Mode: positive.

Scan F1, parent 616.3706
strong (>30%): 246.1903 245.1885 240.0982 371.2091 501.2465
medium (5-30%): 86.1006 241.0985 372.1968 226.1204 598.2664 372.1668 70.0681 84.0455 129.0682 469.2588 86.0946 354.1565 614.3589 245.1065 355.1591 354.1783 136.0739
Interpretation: Ion formula probably C28H51N6O9+. The selected precursor is its M+1 isotope peak. Estimated probability 0.68. Observed at 368 s.

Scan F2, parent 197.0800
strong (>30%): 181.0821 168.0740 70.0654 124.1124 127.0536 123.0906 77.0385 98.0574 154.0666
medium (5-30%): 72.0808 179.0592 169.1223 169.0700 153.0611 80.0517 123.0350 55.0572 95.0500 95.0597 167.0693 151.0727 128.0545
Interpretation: Mass differences fit CH2O to 167.0693. By mass alone: 95.0500 C6H7O+, 77.0385 C6H5+. No formula scored well. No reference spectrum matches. Observed at 368 s.

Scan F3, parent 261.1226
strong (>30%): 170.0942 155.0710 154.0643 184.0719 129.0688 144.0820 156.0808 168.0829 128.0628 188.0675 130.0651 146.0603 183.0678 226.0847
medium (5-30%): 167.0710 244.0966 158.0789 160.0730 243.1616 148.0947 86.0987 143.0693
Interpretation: Mass differences fit NH3 to 244.0966. By mass alone: 156.0808 C11H10N+, 130.0651 C9H8N+. Often a marker: 130.0651 (indole methylene); isomers are possible. No formula scored well. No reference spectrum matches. Observed at 368 s.

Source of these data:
Source given for the study: vinegar
Mass spectrometer: Agilent 5977B,  TripleTOF5600
Material: commercial vinegar
Dataset: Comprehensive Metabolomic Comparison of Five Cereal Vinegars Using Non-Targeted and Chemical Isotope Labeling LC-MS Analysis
Keywords: GC-MS, LC-MS
